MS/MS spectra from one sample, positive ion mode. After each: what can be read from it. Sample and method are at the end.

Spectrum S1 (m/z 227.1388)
strong (>30%): 86.096 [C5H12N+] 70.065 [C4H8N+]
medium (5-30%): 125.071 [C6H9N2O+] 181.133 [C10H17N2O+] 68.049 [C4H6N+] 199.088 153.139 [C9H17N2+] 82.065 [C5H8N+] 69.070 [C5H9+] 210.132 86.060 [C4H8NO+] 181.076 227.138 [precursor] 84.045 [C4H6NO+]
weak (<5%): 163.123 [C10H15N2+] 113.071 [C5H9N2O+] 84.081 154.066
Best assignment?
C11H19N2O3+; most likely C11H18N2O3 as [M+H]+. No structure assigned. Class: Carboxylic acids and derivatives. Confidence 0.87. The spectrum may be mixed. RT = 86 s Collision energy 50.
Chance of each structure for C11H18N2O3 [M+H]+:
CCC(C)C1NC(=O)C2C(O)CCN2C1=O (8%)
CCC(C)C1NC(=O)C2CCC(O)N2C1=O (5%)
cyclo(2-Hydroxy-Pro-Leu), CC(C)CC1NC(=O)C2(O)CCCN2C1=O (4%)
Staphyloamide A, CCC(C)C1NC(=O)C2(O)CCCN2C1=O (4%)
CC(C)CC1NC(=O)C2C(O)CCN2C1=O (3%)
not listed (76%)

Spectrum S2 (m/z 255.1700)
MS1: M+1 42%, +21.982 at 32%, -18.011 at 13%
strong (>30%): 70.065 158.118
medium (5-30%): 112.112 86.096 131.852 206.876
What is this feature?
By mass alone: 112.112 C7H14N+, 86.096 C5H12N+, 70.065 C4H8N+. Often a marker: 70.065 (proline immonium); isomers are possible. RT = 84 s Collision energy 50.

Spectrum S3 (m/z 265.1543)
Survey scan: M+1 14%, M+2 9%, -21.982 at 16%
strong (>30%): 120.081 [C8H10N+]
medium (5-30%): 72.081 [C4H10N+] 103.054 [C8H7+]
weak (<5%): 93.070 218.923 118.086 256.976 114.956
Annotation?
[M+H]+ of C14H20N2O3; probably Phenylalanylvaline, CC(C)C(NC(=O)C(N)Cc1ccccc1)C(=O)O or a near isomer. Class: Carboxylic acids and derivatives. Confidence 0.79. RT = 85 s Collision energy 50.
Chance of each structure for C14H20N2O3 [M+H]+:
Phenylalanylvaline, CC(C)C(NC(=O)C(N)Cc1ccccc1)C(=O)O (79%)
not listed (21%)

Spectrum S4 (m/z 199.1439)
strong (>30%): 86.096 [C5H12N+] 72.081 [C4H10N+] 70.065 [C4H8N+]
medium (5-30%): 135.092 [C8H11N2+] 163.087 125.071 [C6H9N2O+] 121.075 [C7H9N2+] 153.102 [C8H13N2O+] 181.095 69.070 [C5H9+] 97.076 [C5H9N2+] 55.054 [C4H7+] 153.138 [C9H17N2+] 199.143 [precursor] 56.050 [C3H6N+]
weak (<5%): 181.078 133.076 [C8H9N2+] 109.076 [C6H9N2+]
Annotation?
C10H19N2O2+; most likely C10H18N2O2 as [M+H]+. No structure assigned. Confidence 0.82. The spectrum may be mixed. RT = 84 s Collision energy 50.

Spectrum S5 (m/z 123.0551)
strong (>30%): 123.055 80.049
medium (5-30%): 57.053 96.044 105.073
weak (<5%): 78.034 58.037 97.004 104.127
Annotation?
Losses from the precursor: HNCO to 80.049. By mass alone: 96.044 C5H6NO+, 80.049 C5H6N+, 78.034 C5H4N+. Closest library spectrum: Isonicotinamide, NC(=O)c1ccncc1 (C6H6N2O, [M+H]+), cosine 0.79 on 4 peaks; too weak to name it. The spectrum may be mixed. RT = 85 s Collision energy 50.

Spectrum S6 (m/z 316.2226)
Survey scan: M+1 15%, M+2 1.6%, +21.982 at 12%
strong (>30%): 72.081 [C4H10N+]
medium (5-30%): 171.149 [C9H19N2O+] 55.054 [C4H7+] 86.096 [C5H12N+] 146.060 [C9H8NO+]
Annotation?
[M+H]+ of C15H29N3O4; probably CC(C)C(N)C(=O)NC(C(=O)NC(C(=O)O)C(C)C)C(C)C or a near isomer. Class: Polypeptides. Confidence 0.77. RT = 85 s Collision energy 50.
Chance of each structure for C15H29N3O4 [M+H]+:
CC(C)C(N)C(=O)NC(C(=O)NC(C(=O)O)C(C)C)C(C)C (77%)
not listed (23%)

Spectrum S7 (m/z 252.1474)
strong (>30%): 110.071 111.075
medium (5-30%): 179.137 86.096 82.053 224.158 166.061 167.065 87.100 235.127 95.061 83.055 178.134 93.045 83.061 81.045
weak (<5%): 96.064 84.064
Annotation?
By mass alone: 110.071 C5H8N3+, 95.061 C5H7N2+, 93.045 C5H5N2+, 86.096 C5H12N+, 81.045 C4H5N2+. Often a marker: 110.071 (histidine immonium), 86.096 (leucine or isoleucine immonium); isomers are possible. The spectrum may be mixed. RT = 86 s Collision energy 50.

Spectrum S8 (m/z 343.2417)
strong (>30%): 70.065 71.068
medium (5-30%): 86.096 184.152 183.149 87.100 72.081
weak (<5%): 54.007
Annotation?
Tentatively diprotin A, CCC(C)C(N)C(=O)N1CCCC1C(=O)NC(C(=O)O)C(C)CC or a related isomer (C17H31N3O4, [M+H]+). The selected precursor is its M+1 isotope peak. Confidence 0.51. RT = 84 s Collision energy 50.

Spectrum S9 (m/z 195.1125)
strong (>30%): 70.065 [C4H8N+] 195.112 [precursor] 98.060 [C5H8NO+] 45.033 [C2H5O+] 125.071 [C6H9N2O+]
medium (5-30%): 82.065 [C5H8N+] 89.060 149.107 [C9H13N2+]
weak (<5%): 101.077 111.009 163.097
Annotation?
Tentatively O=C1C2CCCN2C(=O)C2CCCN12 or a related isomer (C10H14N2O2, [M+H]+). Confidence 0.50. The spectrum may be mixed. RT = 85 s Collision energy 50.
Chance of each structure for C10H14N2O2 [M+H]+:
O=C1C2CCCN2C(=O)C2CCCN12 (27%)
C=CCC1NC(=O)C2CCCN2C1=O (5%)
not listed (68%)

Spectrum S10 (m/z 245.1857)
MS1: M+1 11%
strong (>30%): 86.096 [C5H12N+]
medium (5-30%): 181.097 69.070 [C5H9+]
weak (<5%): 125.071 [C6H9N2O+]
Best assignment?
Tentatively H-Leu-Ile-OH, CCC(C)C(NC(=O)C(N)CC(C)C)C(=O)O or a related isomer (C12H24N2O3, [M+H]+). Class: Carboxylic acids and derivatives. Confidence 0.57. RT = 84 s Collision energy 50.

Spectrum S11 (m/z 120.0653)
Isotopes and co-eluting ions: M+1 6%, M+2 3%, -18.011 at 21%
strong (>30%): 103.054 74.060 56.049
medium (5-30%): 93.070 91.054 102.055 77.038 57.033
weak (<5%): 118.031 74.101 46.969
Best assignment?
Composition C4H10NO3+; not identified further. RT = 85 s Collision energy 50.

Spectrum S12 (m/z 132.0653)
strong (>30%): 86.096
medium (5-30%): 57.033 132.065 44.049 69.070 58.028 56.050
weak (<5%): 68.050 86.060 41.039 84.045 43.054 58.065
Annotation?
Composition C5H10NO3+; not identified further. Much of the strong signal is not assigned to this ion. The spectrum may be mixed. RT = 85 s Collision energy 50.

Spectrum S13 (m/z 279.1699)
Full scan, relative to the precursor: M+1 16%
strong (>30%): 120.081 [C8H10N+]
medium (5-30%): 86.096 [C5H12N+] 103.054 [C8H7+]
weak (<5%): 93.070
Identity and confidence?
Tentatively H-Phe-Leu-OH, CC(C)CC(NC(=O)C(N)Cc1ccccc1)C(=O)O or a related isomer (C15H22N2O3, [M+H]+). Class: Carboxylic acids and derivatives. Confidence 0.55. RT = 85 s Collision energy 50.

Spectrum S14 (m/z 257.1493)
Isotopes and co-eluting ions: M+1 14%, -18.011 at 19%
strong (>30%): 98.096 [C6H12N+] 98.060 [C5H8NO+] 70.065 [C4H8N+]
medium (5-30%): 112.076 [C6H10NO+] 254.087
What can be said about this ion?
C12H21N2O4+; most likely C12H20N2O4 as [M+H]+. No structure assigned. Class: Carboxylic acids and derivatives. This scan alone may not settle the call. Confidence 0.71. RT = 84 s Collision energy 50.
Chance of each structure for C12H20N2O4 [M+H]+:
CCC(C)C(NC(=O)CN1CCCC1=O)C(=O)O (9%)
CC(C)CC(NC(=O)C1CCCN1C=O)C(=O)O (in silico) (5%)
CCC(C)C(NC(=O)C1CCCN1C=O)C(=O)O (in silico) (5%)
CC(C)CC(NC(=O)CN1CCCC1=O)C(=O)O (3%)
not listed (78%)

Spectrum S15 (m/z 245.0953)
strong (>30%): 86.096 [C5H12N+]
medium (5-30%): 181.097 [C9H13N2O2+] 69.070 [C5H9+] 125.071 [C6H9N2O+]
weak (<5%): 70.065 132.102
Best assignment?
C10H17N2O3S+; most likely C10H16N2O3S as [M+H]+. No structure assigned. Class: Carboxylic acids and derivatives. Confidence 0.76. The spectrum may be mixed. RT = 83 s Collision energy 50.
Chance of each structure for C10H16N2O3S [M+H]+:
Cyclo(L-Pro-OMet), C[S+]([O-])CCC1NC(=O)C2CCCN2C1=O (15%)
not listed (85%)

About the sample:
Organism: Escherichia coli
Instrument: Thermo Orbitrap Exploris 240
Strain: clinical isolate
Time: 0 h
Dose: 4x MIC
Material: culture supernatant
Title: Evaluation of in vitro pharmacodynamic drug interactions of ceftazidime-avibactam with tigecycline in ESBL- (extended spectrum beta-lactamase) and carbapenemase producing Escherichia coli
Repository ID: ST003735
